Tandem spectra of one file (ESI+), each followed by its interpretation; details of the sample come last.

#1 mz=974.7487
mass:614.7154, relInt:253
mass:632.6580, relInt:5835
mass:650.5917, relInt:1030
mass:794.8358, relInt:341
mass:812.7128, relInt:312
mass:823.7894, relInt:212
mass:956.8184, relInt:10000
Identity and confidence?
Ion formula probably C54H104NO13+. This scan alone may not settle the call. Some main peaks are unassigned, so the spectrum may be mixed. Observed at 24.0 min.

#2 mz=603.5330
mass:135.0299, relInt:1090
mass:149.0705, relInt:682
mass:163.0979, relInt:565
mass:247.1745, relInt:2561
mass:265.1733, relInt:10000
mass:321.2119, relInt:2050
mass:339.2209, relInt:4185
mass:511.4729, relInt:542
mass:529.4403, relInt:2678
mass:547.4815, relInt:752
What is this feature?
Composition C39H71O4+; not identified further. This scan alone may not settle the call. Some main peaks are unassigned, so the spectrum may be mixed. Observed at 23.4 min.

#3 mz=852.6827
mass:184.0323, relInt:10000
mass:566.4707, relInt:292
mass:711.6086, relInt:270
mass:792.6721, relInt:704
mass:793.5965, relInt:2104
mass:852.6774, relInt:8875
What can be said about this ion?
Composition C50H95NO7P+; not identified further. This scan alone may not settle the call. Observed at 24.2 min.

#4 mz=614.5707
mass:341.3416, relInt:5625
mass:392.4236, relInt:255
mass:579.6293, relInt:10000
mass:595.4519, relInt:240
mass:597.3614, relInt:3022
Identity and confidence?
Ion formula probably C37H76NO5+. This scan alone may not settle the call. Some main peaks are unassigned, so the spectrum may be mixed. Observed at 24.2 min.

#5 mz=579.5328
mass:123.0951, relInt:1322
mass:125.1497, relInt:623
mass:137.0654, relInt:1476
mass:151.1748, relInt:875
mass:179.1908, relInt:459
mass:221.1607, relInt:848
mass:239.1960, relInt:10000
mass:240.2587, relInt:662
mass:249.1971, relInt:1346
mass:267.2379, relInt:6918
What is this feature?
Composition C37H71O4+; not identified further. This scan alone may not settle the call. Observed at 24.3 min.

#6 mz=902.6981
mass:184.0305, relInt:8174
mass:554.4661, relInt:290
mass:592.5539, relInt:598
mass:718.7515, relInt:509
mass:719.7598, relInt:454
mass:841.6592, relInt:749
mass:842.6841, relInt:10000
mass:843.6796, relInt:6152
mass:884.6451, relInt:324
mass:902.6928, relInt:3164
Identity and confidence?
Ion formula probably C54H97NO7P+. This scan alone may not settle the call. Observed at 23.7 min.

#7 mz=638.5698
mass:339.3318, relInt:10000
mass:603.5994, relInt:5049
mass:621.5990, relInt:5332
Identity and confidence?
Composition C39H76NO5+; not identified further. This scan alone may not settle the call. Some main peaks are unassigned, so the spectrum may be mixed. Observed at 23.4 min.

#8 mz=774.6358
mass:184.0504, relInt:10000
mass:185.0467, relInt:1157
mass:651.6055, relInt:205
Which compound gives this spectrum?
Ion formula probably C44H89NO7P+. This scan alone may not settle the call. Observed at 23.1 min.

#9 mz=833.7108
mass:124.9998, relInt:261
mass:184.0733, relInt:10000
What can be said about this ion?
Ion C47H98N2O7P+, likely [M+H]+ of C47H97N2O7P; structure open. This scan alone may not settle the call. Observed at 23.7 min.
Peaks:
184.0733: C5H15NO4P+

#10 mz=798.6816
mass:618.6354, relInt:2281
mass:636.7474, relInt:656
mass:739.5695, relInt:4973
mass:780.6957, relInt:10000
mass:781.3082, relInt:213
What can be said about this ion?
Ion formula probably C47H92NO8+. This scan alone may not settle the call. Some main peaks are unassigned, so the spectrum may be mixed. Observed at 24.0 min.

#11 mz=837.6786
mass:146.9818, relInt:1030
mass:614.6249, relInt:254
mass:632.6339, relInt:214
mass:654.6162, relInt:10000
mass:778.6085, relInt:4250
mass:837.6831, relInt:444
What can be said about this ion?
Likely the lipid SM 42:1;O2 (C47H95N2O6P, [M+Na]+). Observed at 24.4 min.
Peaks:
146.9818: C2H5NaO4P+
778.6085: C44H86NNaO6P+ (C3H9N lost)
837.6831: C47H95N2NaO6P+ (precursor)

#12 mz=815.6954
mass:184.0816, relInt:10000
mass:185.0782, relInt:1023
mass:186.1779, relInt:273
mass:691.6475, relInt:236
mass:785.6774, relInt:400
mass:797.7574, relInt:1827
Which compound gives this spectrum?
Ion formula probably C47H96N2O6P+. This scan alone may not settle the call. Observed at 23.8 min.

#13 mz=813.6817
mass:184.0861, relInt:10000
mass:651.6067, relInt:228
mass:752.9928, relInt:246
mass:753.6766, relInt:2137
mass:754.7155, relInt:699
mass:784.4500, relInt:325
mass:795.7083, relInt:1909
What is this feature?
Ion C47H94N2O6P+, likely [M+H]+ of C47H93N2O6P; structure open. This scan alone may not settle the call. Observed at 23.8 min.

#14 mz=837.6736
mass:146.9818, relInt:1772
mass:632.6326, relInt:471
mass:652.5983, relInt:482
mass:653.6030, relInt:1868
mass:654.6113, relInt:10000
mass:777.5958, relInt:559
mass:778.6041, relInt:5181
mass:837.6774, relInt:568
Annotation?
Ion formula probably C47H93N2NaO6P+. What was isolated is the M+2 isotope of that ion. Observed at 23.6 min.

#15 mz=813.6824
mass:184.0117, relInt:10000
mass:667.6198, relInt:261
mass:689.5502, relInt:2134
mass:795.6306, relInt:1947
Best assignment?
Ion formula probably C47H94N2O6P+. This scan alone may not settle the call. Observed at 23.0 min.

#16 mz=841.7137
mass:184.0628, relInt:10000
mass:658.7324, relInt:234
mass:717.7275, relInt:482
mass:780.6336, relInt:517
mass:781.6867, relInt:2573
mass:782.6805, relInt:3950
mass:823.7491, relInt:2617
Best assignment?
Likely the lipid SM 44:2;O2 (C49H97N2O6P, [M+H]+). This scan alone may not settle the call. Observed at 24.2 min.
Peaks:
184.0628: C11H8N2O+•
782.6805: C47H93NO5P+ (C2H5NO lost)

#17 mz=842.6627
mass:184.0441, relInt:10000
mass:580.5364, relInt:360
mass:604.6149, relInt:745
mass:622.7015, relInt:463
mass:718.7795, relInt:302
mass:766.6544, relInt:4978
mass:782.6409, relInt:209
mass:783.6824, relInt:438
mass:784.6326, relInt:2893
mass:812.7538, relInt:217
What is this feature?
Ion formula probably C48H93NO8P+. This scan alone may not settle the call. Observed at 23.6 min.

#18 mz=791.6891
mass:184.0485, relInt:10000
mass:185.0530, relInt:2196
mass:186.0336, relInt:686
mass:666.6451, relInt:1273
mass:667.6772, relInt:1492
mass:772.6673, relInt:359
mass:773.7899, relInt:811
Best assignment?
Ion formula probably C45H94N2O6P+. What was isolated is the M+2 isotope of that ion. Observed at 23.7 min.

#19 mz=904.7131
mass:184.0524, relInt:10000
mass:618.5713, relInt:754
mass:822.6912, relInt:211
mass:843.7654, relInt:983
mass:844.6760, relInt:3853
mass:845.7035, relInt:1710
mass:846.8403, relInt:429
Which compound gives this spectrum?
Likely the lipid PC O-46:6 (C54H98NO7P, [M+H]+). This scan alone may not settle the call. Observed at 24.1 min.
Peaks:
845.7035: C52H96NO5P+•

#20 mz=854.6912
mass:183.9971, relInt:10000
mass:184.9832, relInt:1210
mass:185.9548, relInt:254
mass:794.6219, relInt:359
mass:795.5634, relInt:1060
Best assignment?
Ion formula probably C50H95NO7P+. What was isolated is the M+2 isotope of that ion. Observed at 24.1 min.

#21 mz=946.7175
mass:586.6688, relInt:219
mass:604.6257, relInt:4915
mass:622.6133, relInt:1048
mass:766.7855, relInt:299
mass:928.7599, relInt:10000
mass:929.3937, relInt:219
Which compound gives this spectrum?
Ion formula probably C52H100NO13+. This scan alone may not settle the call. Some main peaks are unassigned, so the spectrum may be mixed. Observed at 23.1 min.

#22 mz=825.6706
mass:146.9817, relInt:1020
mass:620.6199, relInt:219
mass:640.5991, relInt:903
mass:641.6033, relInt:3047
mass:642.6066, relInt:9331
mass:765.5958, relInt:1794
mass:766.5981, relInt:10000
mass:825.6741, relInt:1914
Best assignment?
Likely the lipid SM 41:1;O2 (C46H93N2O6P, [M+Na]+). What was isolated is the M+2 isotope of that ion. Observed at 23.9 min.

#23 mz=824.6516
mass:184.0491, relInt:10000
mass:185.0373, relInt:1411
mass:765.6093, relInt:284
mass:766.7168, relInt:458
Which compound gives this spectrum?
Ion formula probably C48H91NO7P+. Class: Glycerophospholipids. This scan alone may not settle the call. Observed at 23.0 min.

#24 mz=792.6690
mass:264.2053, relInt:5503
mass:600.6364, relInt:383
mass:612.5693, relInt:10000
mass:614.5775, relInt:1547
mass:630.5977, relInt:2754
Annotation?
Likely the lipid HexCer 42:2;O2 (C48H91NO8, [M+H-H2O]+). This scan alone may not settle the call. Observed at 23.5 min.
Peaks:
612.5693: C41H74NO2+
614.5775: C45H74+•
630.5977: C45H76N+

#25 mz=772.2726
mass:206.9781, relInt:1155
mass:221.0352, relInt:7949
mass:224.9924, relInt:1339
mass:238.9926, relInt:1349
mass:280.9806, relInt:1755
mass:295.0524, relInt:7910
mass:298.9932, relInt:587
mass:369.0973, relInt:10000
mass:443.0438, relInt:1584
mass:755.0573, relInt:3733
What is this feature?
Reads as siloxane background ion. This scan alone may not settle the call. Observed at 23.9 min.

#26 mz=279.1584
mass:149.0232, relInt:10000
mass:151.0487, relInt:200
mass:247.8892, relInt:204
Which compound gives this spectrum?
Ion C16H23O4+, likely [M+H]+ of C16H22O4; structure open. Class: Benzene and substituted derivatives. Observed at 23.8 min.
Peaks:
149.0232: C8H5O3+
Structure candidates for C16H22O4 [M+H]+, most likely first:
Diisobutyl phthalate, CC(C)COC(=O)c1ccccc1C(=O)OCC(C)C, p=0.29
Dibutyl phthalate, CCCCOC(=O)c1ccccc1C(=O)OCCCC, p=0.08
Octyl hydrogen phthalate, CCCCCCCCOC(=O)c1ccccc1C(=O)O, p=0.06
MEHP, CCCCC(CC)COC(=O)c1ccccc1C(=O)O, p=0.06
something else, p=0.51

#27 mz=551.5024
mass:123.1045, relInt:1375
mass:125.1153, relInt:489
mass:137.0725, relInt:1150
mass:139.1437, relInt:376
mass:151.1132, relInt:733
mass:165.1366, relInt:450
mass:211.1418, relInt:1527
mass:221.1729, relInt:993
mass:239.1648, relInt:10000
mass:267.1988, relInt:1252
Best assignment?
Composition C35H67O4+; not identified further. Class: Glycerolipids. This scan alone may not settle the call. Observed at 23.2 min.
Peaks:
239.1648: C14H23O3+

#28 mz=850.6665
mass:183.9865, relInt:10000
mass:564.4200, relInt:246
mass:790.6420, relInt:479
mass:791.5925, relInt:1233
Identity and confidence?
Ion formula probably C50H93NO7P+. This scan alone may not settle the call. Observed at 23.1 min.

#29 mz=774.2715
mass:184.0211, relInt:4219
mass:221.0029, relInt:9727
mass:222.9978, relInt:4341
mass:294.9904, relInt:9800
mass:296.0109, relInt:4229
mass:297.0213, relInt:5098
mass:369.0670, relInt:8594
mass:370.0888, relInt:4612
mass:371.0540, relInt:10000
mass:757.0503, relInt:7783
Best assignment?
Reads as siloxane background ion. This scan alone may not settle the call. Observed at 23.9 min.

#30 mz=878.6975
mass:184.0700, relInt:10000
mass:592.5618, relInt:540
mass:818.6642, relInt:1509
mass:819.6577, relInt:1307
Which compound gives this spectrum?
Ion formula probably C52H97NO7P+. Observed at 24.1 min.

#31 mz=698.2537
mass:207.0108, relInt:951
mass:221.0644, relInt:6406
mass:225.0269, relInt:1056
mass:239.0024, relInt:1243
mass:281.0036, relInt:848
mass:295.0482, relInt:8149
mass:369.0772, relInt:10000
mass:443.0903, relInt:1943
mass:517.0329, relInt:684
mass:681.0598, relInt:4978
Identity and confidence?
Reads as siloxane background ion. This scan alone may not settle the call. Observed at 23.2 min.

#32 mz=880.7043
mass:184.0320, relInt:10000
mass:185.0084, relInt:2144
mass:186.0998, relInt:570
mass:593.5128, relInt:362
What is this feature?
Ion formula probably C52H97NO7P+. What was isolated is the M+2 isotope of that ion. Observed at 24.0 min.

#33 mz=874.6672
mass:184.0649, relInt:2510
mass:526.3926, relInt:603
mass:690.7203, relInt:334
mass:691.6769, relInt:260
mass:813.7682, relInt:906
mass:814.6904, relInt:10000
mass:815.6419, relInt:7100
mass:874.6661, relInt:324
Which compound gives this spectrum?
Ion formula probably C52H93NO7P+. This scan alone may not settle the call. Observed at 23.0 min.

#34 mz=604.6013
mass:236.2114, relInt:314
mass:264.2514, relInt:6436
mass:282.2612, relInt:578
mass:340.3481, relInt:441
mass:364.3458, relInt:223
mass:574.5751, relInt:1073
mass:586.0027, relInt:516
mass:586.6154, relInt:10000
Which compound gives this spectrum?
Ion formula probably C40H78NO2+. This scan alone may not settle the call. Some main peaks are unassigned, so the spectrum may be mixed. Observed at 23.6 min.

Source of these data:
Organism: Homo sapiens
MS platform: LTQ Velos ETD
Study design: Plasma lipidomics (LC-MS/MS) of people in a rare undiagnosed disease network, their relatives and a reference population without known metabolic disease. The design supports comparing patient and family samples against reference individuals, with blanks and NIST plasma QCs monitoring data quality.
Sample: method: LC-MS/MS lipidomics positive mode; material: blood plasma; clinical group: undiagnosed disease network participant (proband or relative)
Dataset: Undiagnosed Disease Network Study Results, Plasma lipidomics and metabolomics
